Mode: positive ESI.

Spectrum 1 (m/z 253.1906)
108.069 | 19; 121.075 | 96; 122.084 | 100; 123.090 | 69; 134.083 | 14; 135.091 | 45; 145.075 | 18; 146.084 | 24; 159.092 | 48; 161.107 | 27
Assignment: Ranked ion formulas (unconfirmed): C14H25N2O2+, score 0.36. Elutes at 587 s.

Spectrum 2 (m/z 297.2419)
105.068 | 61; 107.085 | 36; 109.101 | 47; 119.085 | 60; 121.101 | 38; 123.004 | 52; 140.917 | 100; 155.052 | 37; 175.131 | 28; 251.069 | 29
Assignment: Low-mass fragments fit 121.101 C9H13+, 109.101 C8H13+. Elutes at 821 s.

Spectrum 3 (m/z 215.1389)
110.083 | 42; 111.054 | 100 C5H7N2O+; 112.111 | 30 C7H14N+; 113.033 | 26 C4H5N2O2+; 113.070 | 23 C5H9N2O+; 113.106 | 28 C6H13N2+; 114.092 | 31 C6H12NO+; 124.111 | 21 C8H14N+ (loss of C2H5NO3); 125.069 | 22 C6H9N2O+ (loss of C4H10O2); 126.079 | 81
Assignment: Best ion formula, uncertain: C10H19N2O3+. Elutes at 278 s.

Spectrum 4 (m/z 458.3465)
119.048 | 13 C8H7O+; 121.064 | 100 C8H9O+; 125.019 | 7; 127.020 | 11; 133.087 | 10; 135.080 | 6 C9H11O+; 147.080 | 9 C10H11O+; 165.090 | 13 C10H13O2+; 177.135 | 7; 440.377 | 6
Assignment: Tentatively CCCCCCCCCc1ccc(OCCOCCOCCOCCOCCO)cc1 (C25H44O6, [M+NH4]+). Elutes at 1137 s.
Chance of each structure for C25H44O6 [M+NH4]+: CCCCCCCCCc1ccc(OCCOCCOCCOCCOCCO)cc1 (61%) | other (39%)

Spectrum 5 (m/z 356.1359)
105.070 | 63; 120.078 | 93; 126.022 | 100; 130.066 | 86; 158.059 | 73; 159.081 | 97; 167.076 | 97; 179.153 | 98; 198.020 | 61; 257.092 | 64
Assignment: Low-mass fragments fit 105.070 C8H9+. Elutes at 601 s.

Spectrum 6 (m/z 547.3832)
110.071 | 30 C5H8N3+; 111.080 | 6 C7H11O+; 166.061 | 7 C7H8N3O2+; 178.132 | 13 C10H16N3+; 223.154 | 23; 234.122 | 8 C12H16N3O2+; 251.149 | 100 C12H19N4O2+; 406.304 | 12 C23H40N3O3+; 529.370 | 8 C30H49N4O4+ (loss of H2O); 547.381 | 38 precursor
Assignment: Best ion formula, uncertain: C30H51N4O5+. Elutes at 747 s.

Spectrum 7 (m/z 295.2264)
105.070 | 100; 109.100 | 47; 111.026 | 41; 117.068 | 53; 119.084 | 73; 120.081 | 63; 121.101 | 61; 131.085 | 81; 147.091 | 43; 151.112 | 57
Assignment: Ranked ion formulas (unconfirmed): C18H31O3+, score 0.63. Assuming C18H31O3+: fragments: 151.112 C10H15O+, 131.085 C10H11+, 121.101 C9H13+, 119.084 C9H11+, 109.100 C8H13+, 105.070 C8H9+. Elutes at 849 s.

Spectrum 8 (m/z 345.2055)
121.065 | 100 C8H9O+; 123.080 | 41 C8H11O+; 129.069 | 36 C10H9+; 130.063 | 35; 141.069 | 31 C11H9+; 142.076 | 36; 143.085 | 70 C11H11+; 145.100 | 44 C11H13+; 147.116 | 34 C11H15+; 173.095 | 36 C12H13O+
Assignment: The ion is C21H29O4+. Class: Steroids and steroid derivatives. Elutes at 690 s.
Chance of each structure: 18-hydroxycorticosterone, CC12CCC(=O)C=C1CCC1C2C(O)CC2(CO)C(C(=O)CO)CCC12 as [M+H-H2O]+ (30%) | COC(=O)C1CCC2C3CCC4=CC(=O)CCC4(C)C3C(=O)CC12C as [M+H]+ (18%) | 21-hydroxypregn-4-ene-3,11,20-trione, CC12CCC(=O)C=C1CCC1C2C(=O)CC2(C)C(C(=O)CO)CCC12 as [M+H]+ (17%) | CC(=O)C12OC1CC1C3CCC4=CC(=O)CCC4(C)C3C(O)CC12C as [M+H]+ (4%) | 18-Deoxyaldosterone, CC12CCC(=O)C=C1CCC1C2C2CC3(CO2)C(C(=O)CO)CCC13 as [M+H]+ (4%) | other (27%)

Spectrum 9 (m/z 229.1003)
114.053 | 1; 115.053 | 3; 125.071 | 100 C6H9N2O+; 153.101 | 4; 154.065 | 3; 155.073 | 1; 181.075 | 4; 181.096 | 17 C9H13N2O2+ (loss of CH4S); 182.083 | 18; 197.072 | 1
Assignment: Best ion formula, uncertain: C10H17N2O2S+. Elutes at 409 s.

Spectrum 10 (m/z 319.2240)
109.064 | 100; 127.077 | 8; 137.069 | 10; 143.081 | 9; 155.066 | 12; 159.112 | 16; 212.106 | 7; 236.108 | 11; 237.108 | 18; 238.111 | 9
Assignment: Ranked ion formulas (unconfirmed): C15H31N2O5+, score 0.14. Elutes at 1125 s.

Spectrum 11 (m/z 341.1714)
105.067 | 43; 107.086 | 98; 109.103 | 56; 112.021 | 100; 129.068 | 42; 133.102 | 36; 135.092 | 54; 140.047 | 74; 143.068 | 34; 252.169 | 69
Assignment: Best ion formula, uncertain: C19H26NaO4+. A better scan would help confirm this. Elutes at 1135 s.

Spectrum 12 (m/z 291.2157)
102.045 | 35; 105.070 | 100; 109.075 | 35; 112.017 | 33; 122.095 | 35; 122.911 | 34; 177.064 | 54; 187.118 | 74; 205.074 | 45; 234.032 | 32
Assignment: Low-mass fragments fit 105.070 C8H9+. Elutes at 696 s.

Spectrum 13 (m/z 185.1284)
103.054 | 39 C8H7+ (loss of CH10N2O2); 112.113 | 20 C7H14N+ (loss of C2H3NO2); 113.034 | 100 C4H5N2O2+ (loss of C5H12); 114.092 | 22 C6H12NO+ (loss of C3H5NO); 117.057 | 18; 118.064 | 15 C8H8N+ (loss of CH9NO2); 122.095 | 15 C8H12N+ (loss of CH5NO2); 130.066 | 20; 140.051 | 15; 157.077 | 17
Assignment: Likely formula C9H16N2O2 ([M+H]+, ion C9H17N2O2+). Elutes at 409 s.

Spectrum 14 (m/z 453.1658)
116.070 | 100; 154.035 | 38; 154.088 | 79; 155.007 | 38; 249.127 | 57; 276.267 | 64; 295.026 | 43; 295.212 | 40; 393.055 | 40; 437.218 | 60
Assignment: Low-mass fragments fit 116.070 C5H10NO2+. Elutes at 878 s.

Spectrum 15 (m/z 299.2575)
105.069 | 67 C8H9+; 107.085 | 36 C8H11+; 109.101 | 100 C8H13+; 117.066 | 11; 119.084 | 17 C9H11+; 123.081 | 11 C8H11O+; 123.115 | 15; 126.044 | 14; 133.100 | 11 C10H13+; 137.091 | 14
Assignment: Likely formula C18H34O3 ([M+H]+, ion C18H35O3+). Elutes at 942 s.

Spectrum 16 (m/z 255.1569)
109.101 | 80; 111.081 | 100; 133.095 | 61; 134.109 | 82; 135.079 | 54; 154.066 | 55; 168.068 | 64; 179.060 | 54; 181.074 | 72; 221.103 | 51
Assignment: Low-mass fragments fit 109.101 C8H13+. Ranked ion formulas (unconfirmed): C14H23O4+, score 0.08. Elutes at 782 s.

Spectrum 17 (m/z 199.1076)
107.060 | 32 C6H7N2+ (loss of C3H8O3); 108.082 | 48; 110.046 | 26; 110.095 | 32 C7H12N+ (loss of C2H3NO3); 122.949 | 37; 125.069 | 100 C6H9N2O+ (loss of C3H6O2); 134.058 | 27 C8H8NO+ (loss of CH7NO2); 137.072 | 32 C7H9N2O+ (loss of C2H6O2); 140.962 | 27; 178.033 | 28
Assignment: Likely formula C9H14N2O3 ([M+H]+, ion C9H15N2O3+). Elutes at 144 s.

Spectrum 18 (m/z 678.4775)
121.064 | 28 C8H9O+; 131.070 | 7 C6H11O3+; 133.085 | 100 C6H13O3+; 147.080 | 19 C10H11O+; 149.097 | 8 C10H13O+; 163.110 | 6 C11H15O+; 165.090 | 18 C10H13O2+; 177.112 | 14 C8H17O4+; 247.205 | 68 C17H27O+; 291.232 | 47 C19H31O2+
Assignment: [M+NH4]+ of C35H64O11; a weak lead is CCCCCCCCCc1ccc(OCCOCCOCCOCCOCCOCCOCCOCCOCCOCCO)cc1 or something close to it. Class: Phenol ethers. Elutes at 1082 s.
Chance of each structure for C35H64O11 [M+NH4]+: CCCCCCCCCc1ccc(OCCOCCOCCOCCOCCOCCOCCOCCOCCOCCO)cc1 (29%) | CC(C)CC(C)CC(C)c1ccc(OCCOCCOCCOCCOCCOCCOCCOCCOCCOCCO)cc1 (6%) | CCC(C)CCC(CC)c1ccc(OCCOCCOCCOCCOCCOCCOCCOCCOCCOCCO)cc1 (6%) | CCCCCCC(C)(C)c1ccc(OCCOCCOCCOCCOCCOCCOCCOCCOCCOCCO)cc1 (4%) | CC(C)CCCCCCc1ccc(OCCOCCOCCOCCOCCOCCOCCOCCOCCOCCO)cc1 (3%) | other (52%)

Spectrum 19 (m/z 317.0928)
107.049 | 40 C7H7O+; 121.063 | 41; 136.111 | 42 C9H14N+; 150.981 | 65 C5H4NaO2S+; 170.034 | 42; 179.074 | 100 C7H15O3S+; 182.061 | 44; 185.069 | 38 C9H10N2NaO+; 226.071 | 53; 289.018 | 39
Assignment: Best ion formula, uncertain: C14H18N2NaO3S+. Another ion of the same compound would help confirm this. Elutes at 382 s.

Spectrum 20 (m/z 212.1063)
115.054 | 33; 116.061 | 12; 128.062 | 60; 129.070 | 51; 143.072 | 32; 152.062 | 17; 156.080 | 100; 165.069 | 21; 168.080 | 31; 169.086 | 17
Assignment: Ranked ion formulas (unconfirmed): C14H14NO+, score 0.87. If right, neutral C14H13NO, [M+H]+. Assuming C14H14NO+: fragment formulas: 168.080 C12H10N+, 165.069 C13H9+, 156.080 C11H10N+, 129.070 C10H9+, 115.054 C9H7+. Elutes at 784 s.

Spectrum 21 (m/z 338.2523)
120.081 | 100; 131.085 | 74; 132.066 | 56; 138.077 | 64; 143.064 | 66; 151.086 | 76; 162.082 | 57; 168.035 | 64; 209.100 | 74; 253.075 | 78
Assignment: Low-mass fragments fit 132.066 C5H10NO3+, 131.085 C10H11+, 120.081 C8H10N+. Elutes at 634 s.

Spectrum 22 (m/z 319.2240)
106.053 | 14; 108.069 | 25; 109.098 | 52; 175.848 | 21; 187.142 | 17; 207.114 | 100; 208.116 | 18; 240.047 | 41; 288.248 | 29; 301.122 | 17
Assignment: The ion is C18H32NaO3+. Another ion of the same compound would help confirm this. Some main peaks are unassigned, so the spectrum may be mixed. Elutes at 1103 s.

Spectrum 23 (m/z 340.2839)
107.085 | 13 C8H11+; 109.101 | 45 C8H13+; 112.021 | 36; 128.143 | 30 C8H18N+; 142.159 | 24 C9H20N+; 154.122 | 24 C9H16NO+; 168.175 | 16 C11H22N+; 182.191 | 22 C12H24N+; 280.263 | 100 C18H34NO+ (loss of C2H4O2); 298.272 | 16 C18H36NO2+ (loss of C2H2O)
Assignment: Likely formula C20H37NO3 ([M+H]+, ion C20H38NO3+). Elutes at 1171 s.

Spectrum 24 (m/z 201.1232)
108.080 | 36 C7H10N+ (loss of C2H7NO3); 110.048 | 31; 111.044 | 39 C6H7O2+ (loss of C3H10N2O); 113.033 | 50 C4H5N2O2+ (loss of C5H12O); 114.042 | 100; 125.111 | 17; 128.102 | 18; 143.072 | 16; 144.055 | 15; 172.082 | 17
Assignment: Best ion formula, uncertain: C9H17N2O3+. Elutes at 271 s.

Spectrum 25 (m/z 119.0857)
102.046 | 16; 103.054 | 100 C8H7+ (loss of CH4); 104.061 | 13; 115.053 | 28; 116.060 | 7; 117.074 | 1
Assignment: Best ion formula, uncertain: C9H11+. This spectrum alone may not be enough to confirm it. Elutes at 867 s.

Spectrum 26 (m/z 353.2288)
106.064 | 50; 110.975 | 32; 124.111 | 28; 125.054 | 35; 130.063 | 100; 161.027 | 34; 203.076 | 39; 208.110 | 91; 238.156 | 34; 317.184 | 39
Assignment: No annotation. Elutes at 754 s.

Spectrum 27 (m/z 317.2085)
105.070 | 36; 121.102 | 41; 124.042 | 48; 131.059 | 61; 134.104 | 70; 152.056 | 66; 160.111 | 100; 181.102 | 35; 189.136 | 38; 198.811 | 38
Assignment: The ion is C18H30NaO3+. Another ion of the same compound would help confirm this. Some main peaks are unassigned, so the spectrum may be mixed. Elutes at 1036 s.

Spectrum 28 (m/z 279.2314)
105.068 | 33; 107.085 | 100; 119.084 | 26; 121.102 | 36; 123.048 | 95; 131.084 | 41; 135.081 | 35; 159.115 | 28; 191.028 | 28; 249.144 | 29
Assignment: Likely formula C18H30O2 ([M+H]+, ion C18H31O2+). Some main peaks are unassigned, so the spectrum may be mixed. Elutes at 892 s.

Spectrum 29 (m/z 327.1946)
105.070 | 65 C8H9+; 119.086 | 70 C9H11+; 121.063 | 42 C8H9O+; 143.083 | 49; 145.101 | 46 C11H13+; 157.102 | 36 C12H13+; 167.060 | 41; 168.063 | 100; 169.100 | 46 C13H13+; 226.136 | 40
Assignment: Best ion formula, uncertain: C21H27O3+. Elutes at 736 s.

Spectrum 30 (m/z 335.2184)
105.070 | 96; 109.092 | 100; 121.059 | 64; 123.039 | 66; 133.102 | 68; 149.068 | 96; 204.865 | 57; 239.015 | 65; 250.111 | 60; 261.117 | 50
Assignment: Low-mass fragments fit 105.070 C8H9+. Elutes at 820 s.

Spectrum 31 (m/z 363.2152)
105.070 | 27 C8H9+; 107.085 | 20 C8H11+; 109.064 | 41 C7H9O+; 119.085 | 31 C9H11+; 121.064 | 100 C8H9O+; 123.080 | 40 C8H11O+; 143.085 | 28 C11H11+; 145.101 | 22 C11H13+; 147.116 | 37 C11H15+; 163.111 | 20 C11H15O+
Assignment: Best ion formula, uncertain: C21H31O5+. This spectrum alone may not be enough to confirm it. Elutes at 614 s.

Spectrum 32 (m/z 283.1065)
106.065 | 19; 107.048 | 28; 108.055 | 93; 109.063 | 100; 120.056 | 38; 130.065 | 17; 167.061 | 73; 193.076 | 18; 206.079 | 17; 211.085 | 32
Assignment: Low-mass fragments fit 130.065 C9H8N+, 106.065 C7H8N+. Ranked ion formulas (unconfirmed): C16H15N2O3+, score 0.36. Elutes at 410 s.

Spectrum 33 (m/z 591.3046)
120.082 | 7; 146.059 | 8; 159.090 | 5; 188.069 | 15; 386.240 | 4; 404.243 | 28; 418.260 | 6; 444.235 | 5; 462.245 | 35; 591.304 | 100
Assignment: Ranked ion formulas (unconfirmed): C29H43N4O9+, score 0.11. Elutes at 643 s.

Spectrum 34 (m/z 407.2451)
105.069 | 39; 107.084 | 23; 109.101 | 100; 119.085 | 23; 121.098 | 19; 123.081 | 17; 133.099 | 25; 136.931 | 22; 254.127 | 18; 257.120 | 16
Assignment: Low-mass fragments fit 109.101 C8H13+. Elutes at 825 s.

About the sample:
Species named by the depositors: Environmental
Instrument: Agilent 6545 LC/Q-TOF
Medium: GAM medium
Treatment: HydrocortisoneAcetate
Data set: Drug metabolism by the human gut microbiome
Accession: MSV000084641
